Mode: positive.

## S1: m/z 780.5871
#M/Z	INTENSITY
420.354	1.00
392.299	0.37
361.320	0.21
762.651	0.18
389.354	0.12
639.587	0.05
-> Tentative composition C45H83NO7P+. tR 3727 s.

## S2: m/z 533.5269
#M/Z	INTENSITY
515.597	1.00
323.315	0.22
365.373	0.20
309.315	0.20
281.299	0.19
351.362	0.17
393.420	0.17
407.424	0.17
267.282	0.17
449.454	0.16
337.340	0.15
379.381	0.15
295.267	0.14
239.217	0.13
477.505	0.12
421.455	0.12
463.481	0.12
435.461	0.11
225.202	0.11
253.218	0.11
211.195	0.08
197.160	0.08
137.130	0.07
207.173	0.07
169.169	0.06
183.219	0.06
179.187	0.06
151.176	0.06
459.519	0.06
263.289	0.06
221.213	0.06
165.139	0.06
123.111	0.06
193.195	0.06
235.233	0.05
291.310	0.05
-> The ion is C36H69O2+. This scan alone may not settle the call. Much of the strong signal is not assigned to this ion. tR 3730 s.

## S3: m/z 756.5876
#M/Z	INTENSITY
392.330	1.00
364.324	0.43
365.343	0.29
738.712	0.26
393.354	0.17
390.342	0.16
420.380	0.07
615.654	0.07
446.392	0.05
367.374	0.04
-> Tentative composition C43H83NO7P+. tR 3738 s.

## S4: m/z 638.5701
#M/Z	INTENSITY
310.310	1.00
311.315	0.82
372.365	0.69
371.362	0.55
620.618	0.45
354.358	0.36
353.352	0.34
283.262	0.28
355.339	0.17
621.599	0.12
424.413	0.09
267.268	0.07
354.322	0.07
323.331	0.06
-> Main product ions: 424.413 C27H54NO2+, 310.310 C20H40NO+, 283.262 C18H35O2+, 267.268 C18H35O+. Tentative composition C39H76NO5+. tR 3742 s.

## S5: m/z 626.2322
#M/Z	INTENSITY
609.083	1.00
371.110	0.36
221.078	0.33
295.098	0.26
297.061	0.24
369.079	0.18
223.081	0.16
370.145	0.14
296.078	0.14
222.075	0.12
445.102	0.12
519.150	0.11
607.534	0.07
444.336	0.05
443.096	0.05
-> Reads as siloxane background ion. This scan alone may not settle the call. tR 3747 s.

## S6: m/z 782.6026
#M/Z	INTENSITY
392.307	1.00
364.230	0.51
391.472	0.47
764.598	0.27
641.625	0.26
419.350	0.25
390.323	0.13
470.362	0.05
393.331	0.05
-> Tentative composition C45H85NO7P+. tR 3751 s.

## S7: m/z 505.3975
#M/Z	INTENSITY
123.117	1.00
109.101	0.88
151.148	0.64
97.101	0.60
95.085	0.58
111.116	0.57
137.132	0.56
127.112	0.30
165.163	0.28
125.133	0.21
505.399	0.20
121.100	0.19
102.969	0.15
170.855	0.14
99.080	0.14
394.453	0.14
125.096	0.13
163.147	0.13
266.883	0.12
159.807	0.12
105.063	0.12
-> Small ions: 151.148 C11H19+, 137.132 C10H17+, 127.112 C8H15O+, 123.117 C9H15+, 111.116 C8H15+, 109.101 C8H13+, 97.101 C7H13+, 95.085 C7H11+. Formula: undetermined. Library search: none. tR 3755 s.

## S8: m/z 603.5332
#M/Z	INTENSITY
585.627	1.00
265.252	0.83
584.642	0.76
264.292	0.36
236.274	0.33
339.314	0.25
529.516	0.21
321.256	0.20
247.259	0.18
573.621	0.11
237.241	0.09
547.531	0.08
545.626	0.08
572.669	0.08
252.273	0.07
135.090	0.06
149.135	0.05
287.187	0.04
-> The ion is C39H71O4+. This scan alone may not settle the call. tR 3758 s.

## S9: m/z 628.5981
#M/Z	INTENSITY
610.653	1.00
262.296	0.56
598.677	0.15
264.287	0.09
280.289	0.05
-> The ion is C42H78NO2+. This scan alone may not settle the call. Much of the strong signal is not assigned to this ion. tR 3776 s.

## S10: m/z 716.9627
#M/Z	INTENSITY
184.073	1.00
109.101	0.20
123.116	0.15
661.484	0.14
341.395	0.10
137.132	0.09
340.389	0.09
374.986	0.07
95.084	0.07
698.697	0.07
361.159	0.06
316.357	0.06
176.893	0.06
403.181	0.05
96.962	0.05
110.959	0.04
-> Small ions: 137.132 C10H17+, 123.116 C9H15+, 109.101 C8H13+, 95.084 C7H11+. Formula: undetermined. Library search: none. tR 3777 s.

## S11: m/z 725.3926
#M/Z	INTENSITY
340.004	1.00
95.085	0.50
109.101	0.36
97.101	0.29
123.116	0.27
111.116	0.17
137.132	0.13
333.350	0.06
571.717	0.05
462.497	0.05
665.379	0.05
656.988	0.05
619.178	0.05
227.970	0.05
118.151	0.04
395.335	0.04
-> Small ions: 137.132 C10H17+, 123.116 C9H15+, 111.116 C8H15+, 109.101 C8H13+, 97.101 C7H13+, 95.085 C7H11+. Formula: undetermined. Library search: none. tR 3779 s.

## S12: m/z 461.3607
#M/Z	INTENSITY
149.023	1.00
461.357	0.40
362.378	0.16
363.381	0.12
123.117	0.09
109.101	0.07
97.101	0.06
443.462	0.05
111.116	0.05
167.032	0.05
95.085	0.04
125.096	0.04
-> Peaks explained: 149.023 C8H5O3+, 123.117 C9H15+, 109.101 C8H13+, 97.101 C7H13+. Ion C29H49O4+, likely [M+H]+ of C29H48O4; structure open. tR 3795 s.
Candidates for C29H48O4 [M+H]+, with the chance of each: 19% 1-O-decyl 2-O-undecyl benzene-1,2-dicarboxylate, CCCCCCCCCCCOC(=O)c1ccccc1C(=O)OCCCCCCCCCC; 7% 2-henicosoxycarbonylbenzoic acid, CCCCCCCCCCCCCCCCCCCCCOC(=O)c1ccccc1C(=O)O; 3% 1-O-decyl 2-O-(9-methyldecyl) benzene-1,2-dicarboxylate, CCCCCCCCCCOC(=O)c1ccccc1C(=O)OCCCCCCCCC(C)C; 71% not listed

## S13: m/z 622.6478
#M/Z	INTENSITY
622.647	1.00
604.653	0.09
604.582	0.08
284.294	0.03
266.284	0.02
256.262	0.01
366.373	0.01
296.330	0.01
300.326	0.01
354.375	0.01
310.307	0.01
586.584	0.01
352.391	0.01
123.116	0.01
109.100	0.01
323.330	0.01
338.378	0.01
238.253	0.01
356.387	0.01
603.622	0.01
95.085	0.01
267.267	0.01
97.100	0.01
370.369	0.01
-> Tentative composition C41H84NO2+. This scan alone may not settle the call. tR 3807 s.

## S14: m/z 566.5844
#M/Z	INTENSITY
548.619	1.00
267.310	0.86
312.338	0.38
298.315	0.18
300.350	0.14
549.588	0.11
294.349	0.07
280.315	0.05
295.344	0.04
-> The ion is C37H76NO2+. This scan alone may not settle the call. Much of the strong signal is not assigned to this ion. tR 3812 s.

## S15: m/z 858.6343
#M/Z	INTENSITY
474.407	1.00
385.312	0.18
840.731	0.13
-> The ion is C51H89NO7P+. This scan alone may not settle the call. tR 3813 s.

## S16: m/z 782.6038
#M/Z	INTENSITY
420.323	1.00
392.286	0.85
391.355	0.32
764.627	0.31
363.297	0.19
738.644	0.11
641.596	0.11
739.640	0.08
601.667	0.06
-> Tentative composition C45H85NO7P+. tR 3814 s.

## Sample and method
Species: Homo sapiens
Instrument: LTQ Orbitrap Velos
Preparation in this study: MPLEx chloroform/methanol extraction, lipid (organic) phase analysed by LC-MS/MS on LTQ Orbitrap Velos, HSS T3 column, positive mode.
Treatment: icMERS-CoV infection
Material: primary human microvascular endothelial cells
Extract: MPLEx chloroform phase (lipids)
Method: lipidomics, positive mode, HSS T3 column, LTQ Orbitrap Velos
Time: 12 h
Study: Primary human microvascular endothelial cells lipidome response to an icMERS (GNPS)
